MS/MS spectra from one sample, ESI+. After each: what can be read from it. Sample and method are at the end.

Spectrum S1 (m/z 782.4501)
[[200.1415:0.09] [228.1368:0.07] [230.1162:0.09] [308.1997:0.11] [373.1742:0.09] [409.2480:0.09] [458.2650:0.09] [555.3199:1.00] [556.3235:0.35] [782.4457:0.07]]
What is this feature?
[M+H]+ of C35H59N9O11; a weak lead is CCC(C)C(NC(=O)C(N)CC(N)=O)C(=O)N1CCCC1C(=O)N1CCCC1C(=O)NC(CC(C)C)C(=O)NC(C(=O)NC(CCC(N)=O)C(=O)O)C(C)O or something close to it. Likely class: Polypeptides. Retention time: 193 s.
Structure candidates for C35H59N9O11 [M+H]+, most likely first: CCC(C)C(NC(=O)C(N)CC(N)=O)C(=O)N1CCCC1C(=O)N1CCCC1C(=O)NC(CC(C)C)C(=O)NC(C(=O)NC(CCC(N)=O)C(=O)O)C(C)O 0.26; not listed 0.74

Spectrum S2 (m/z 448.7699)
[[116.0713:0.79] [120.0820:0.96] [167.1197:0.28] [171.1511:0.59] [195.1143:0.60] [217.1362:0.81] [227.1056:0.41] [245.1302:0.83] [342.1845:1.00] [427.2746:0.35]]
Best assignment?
Fragments with one fitting formula: 171.1511 C9H19N2O+, 116.0713 C5H10NO2+. Retention time: 238 s.

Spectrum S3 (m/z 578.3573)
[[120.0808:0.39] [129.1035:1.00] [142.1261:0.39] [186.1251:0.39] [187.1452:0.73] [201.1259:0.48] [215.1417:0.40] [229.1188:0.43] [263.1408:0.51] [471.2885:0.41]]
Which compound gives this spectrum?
No annotation. Retention time: 239 s.

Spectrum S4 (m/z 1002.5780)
[[136.0783:0.18] [229.1577:0.51] [C16H21O+] [286.1794:0.31] [376.2206:0.30] [383.2343:1.00] [384.2362:0.22] [627.3590:0.62] [628.3628:0.18] [790.4232:0.31] [1002.5787:0.52]]
Which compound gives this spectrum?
C52H76N9O11+; most likely C52H75N9O11 as [M+H]+. No structure assigned. Retention time: 259 s.

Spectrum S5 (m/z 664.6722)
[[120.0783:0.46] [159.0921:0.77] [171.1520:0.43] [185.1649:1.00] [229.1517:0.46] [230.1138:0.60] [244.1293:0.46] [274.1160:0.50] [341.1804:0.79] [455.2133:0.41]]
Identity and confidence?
Not annotated. Retention time: 265 s.

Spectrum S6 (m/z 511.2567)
[[120.0810:0.11] [C8H10N+] [130.0656:0.17] [C9H8N+] [227.1177:1.00] [C14H15N2O+] [228.1199:0.15] [229.1564:0.17] [251.1033:0.05] [C12H15N2O4+] [255.1120:0.74] [256.1168:0.20] [283.1086:0.20] [C16H15N2O3+] [284.1144:0.05]]
Annotation?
C27H35N4O6+; most likely C27H34N4O6 as [M+H]+. No structure assigned. This scan alone may not settle the call. Retention time: 269 s.

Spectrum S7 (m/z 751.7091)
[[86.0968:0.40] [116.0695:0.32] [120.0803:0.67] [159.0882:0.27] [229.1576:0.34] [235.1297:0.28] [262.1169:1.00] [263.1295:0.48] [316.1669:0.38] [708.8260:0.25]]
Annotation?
Fragments with one fitting formula: 116.0695 C5H10NO2+, 86.0968 C5H12N+. Retention time: 281 s.

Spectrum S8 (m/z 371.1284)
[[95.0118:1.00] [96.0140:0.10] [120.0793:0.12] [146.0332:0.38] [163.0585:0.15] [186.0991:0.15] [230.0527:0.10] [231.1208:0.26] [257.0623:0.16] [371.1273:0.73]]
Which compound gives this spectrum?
Candidate ion formulas, none certain: C16H23N2O6S+ 0.29. Retention time: 289 s.

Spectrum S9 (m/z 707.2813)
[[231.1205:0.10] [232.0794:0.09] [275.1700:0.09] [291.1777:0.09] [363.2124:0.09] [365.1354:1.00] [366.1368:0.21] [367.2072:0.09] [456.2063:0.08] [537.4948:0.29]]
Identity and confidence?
No confident match or formula. Retention time: 421 s.

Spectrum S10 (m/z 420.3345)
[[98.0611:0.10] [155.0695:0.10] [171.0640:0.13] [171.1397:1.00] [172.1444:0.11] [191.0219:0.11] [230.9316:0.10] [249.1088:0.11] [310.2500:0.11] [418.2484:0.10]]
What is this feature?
Candidate ion formulas, none certain: C22H46NO6+ 0.10. Retention time: 503 s.

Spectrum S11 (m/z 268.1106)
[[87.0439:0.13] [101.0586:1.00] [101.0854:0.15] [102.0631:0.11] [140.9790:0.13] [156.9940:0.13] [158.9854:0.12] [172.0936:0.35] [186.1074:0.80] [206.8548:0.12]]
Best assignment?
Fragments with one fitting formula: 87.0439 C4H7O2+. Candidate ion formulas, none certain: C12H18N3O2S+ 0.12. Retention time: 751 s.

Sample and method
Source given for the study: environmental samples
Acquired on: maXis
Preparation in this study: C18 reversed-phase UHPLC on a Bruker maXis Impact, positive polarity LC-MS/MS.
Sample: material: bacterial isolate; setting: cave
Study: Cave Bacteria Metabolic Profiling
Keywords: Cave Bacteria
